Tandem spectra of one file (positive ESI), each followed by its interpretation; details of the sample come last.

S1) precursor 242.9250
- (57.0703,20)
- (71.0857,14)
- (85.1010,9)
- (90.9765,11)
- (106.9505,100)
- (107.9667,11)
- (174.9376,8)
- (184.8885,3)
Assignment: Reads as inorganic or metal-containing ion. tR 6.0 min.

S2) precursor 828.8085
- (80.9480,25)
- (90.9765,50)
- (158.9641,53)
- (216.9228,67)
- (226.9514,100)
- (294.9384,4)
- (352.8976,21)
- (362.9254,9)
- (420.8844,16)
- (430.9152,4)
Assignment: Reads as salt cluster ion (C11H11O22ClNa13+). tR 5.8 min.

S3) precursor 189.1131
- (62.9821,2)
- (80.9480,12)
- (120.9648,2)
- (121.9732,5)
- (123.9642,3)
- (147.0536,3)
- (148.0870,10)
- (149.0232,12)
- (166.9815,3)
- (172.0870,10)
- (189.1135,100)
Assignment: Ion formula probably C10H13N4+. This spectrum alone may not be enough to confirm it. tR 5.9 min.

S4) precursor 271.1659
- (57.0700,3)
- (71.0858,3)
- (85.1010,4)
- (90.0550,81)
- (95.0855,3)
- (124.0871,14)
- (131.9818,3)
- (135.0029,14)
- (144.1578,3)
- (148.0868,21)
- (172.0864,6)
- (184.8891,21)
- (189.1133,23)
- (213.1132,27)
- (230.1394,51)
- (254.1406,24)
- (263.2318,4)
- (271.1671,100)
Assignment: Ion formula probably C14H19N6+. Another ion of the same compound would help confirm this. tR 6.0 min.
Peak formulas, by exact mass: 271.1671 C14H19N6+ (precursor); 254.1406 C14H16N5+ (NH3 lost); 230.1394 C12H16N5+ (C2H3N lost); 213.1132 C12H13N4+ (C2H6N2 lost); 189.1133 C10H13N4+ (C4H6N2 lost); 172.0864 C10H10N3+ (C4H9N3 lost); 148.0868 C8H10N3+ (C6H9N3 lost); 124.0871 C6H10N3+ (C8H9N3 lost); 95.0855 C7H11+ (C7H8N6 lost); 85.1010 C6H13+ (C8H6N6 lost)

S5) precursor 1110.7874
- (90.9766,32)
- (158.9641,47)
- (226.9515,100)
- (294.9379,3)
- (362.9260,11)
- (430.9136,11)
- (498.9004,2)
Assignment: Reads as salt cluster ion (C16H12O28F6Na15+). tR 5.9 min.

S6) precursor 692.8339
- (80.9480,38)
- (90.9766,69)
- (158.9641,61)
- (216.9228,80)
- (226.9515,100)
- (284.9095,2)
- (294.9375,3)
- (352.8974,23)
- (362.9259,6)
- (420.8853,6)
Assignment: Reads as inorganic or metal-containing ion. tR 5.8 min.

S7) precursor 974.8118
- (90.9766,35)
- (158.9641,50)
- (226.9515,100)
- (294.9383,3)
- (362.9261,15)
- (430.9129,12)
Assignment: Reads as salt cluster ion (C14H10O24F6Na13+). tR 5.8 min.

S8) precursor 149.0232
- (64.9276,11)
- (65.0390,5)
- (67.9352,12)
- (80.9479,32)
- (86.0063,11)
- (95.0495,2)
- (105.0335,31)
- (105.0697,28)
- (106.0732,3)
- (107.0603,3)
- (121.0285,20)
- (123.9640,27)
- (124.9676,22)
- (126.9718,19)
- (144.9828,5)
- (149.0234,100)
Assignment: Ion formula probably C8H5O3+. tR 6.0 min.

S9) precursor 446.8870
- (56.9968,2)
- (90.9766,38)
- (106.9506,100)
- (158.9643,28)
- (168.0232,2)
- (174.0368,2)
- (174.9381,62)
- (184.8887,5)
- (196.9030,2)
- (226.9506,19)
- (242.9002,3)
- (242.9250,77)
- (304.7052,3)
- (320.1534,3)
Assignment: Reads as inorganic or metal-containing ion. tR 6.0 min.

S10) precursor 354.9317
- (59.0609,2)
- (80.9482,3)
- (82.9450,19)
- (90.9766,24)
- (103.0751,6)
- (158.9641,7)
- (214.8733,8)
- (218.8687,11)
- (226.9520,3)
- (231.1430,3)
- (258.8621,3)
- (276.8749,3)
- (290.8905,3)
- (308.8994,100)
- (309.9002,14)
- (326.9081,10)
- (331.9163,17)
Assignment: Reads as inorganic or metal-containing ion. tR 6.0 min.

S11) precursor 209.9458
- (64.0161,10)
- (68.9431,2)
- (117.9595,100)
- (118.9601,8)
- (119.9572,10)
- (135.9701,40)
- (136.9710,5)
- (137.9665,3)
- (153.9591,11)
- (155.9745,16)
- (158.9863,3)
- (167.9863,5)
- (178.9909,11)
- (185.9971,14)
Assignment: Reads as inorganic or metal-containing ion. tR 6.0 min.

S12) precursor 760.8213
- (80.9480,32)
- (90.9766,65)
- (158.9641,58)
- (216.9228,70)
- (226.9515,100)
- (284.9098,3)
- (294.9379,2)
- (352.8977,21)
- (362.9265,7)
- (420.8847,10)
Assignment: Reads as salt cluster ion (C10H10O20ClNa12+). tR 5.8 min.

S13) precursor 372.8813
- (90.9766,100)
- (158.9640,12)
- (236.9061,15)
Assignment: Reads as inorganic or metal-containing ion. tR 6.0 min.

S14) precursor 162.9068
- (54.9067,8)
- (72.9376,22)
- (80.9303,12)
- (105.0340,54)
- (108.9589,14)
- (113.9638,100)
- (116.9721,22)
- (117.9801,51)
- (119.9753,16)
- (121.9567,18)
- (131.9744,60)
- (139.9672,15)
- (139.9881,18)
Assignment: Reads as inorganic or metal-containing ion. tR 6.0 min.

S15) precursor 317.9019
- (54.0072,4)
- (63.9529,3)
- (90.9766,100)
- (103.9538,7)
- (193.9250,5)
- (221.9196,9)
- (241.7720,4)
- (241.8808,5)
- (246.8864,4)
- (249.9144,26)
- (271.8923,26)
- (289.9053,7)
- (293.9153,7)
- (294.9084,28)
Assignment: Reads as inorganic or metal-containing ion. tR 6.0 min.

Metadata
Instrument: Q Exactive
Run type: blank
Method: C18 RP UHPLC positive, Q Exactive
Dataset: Neurogerm Core buffer-stored samples.
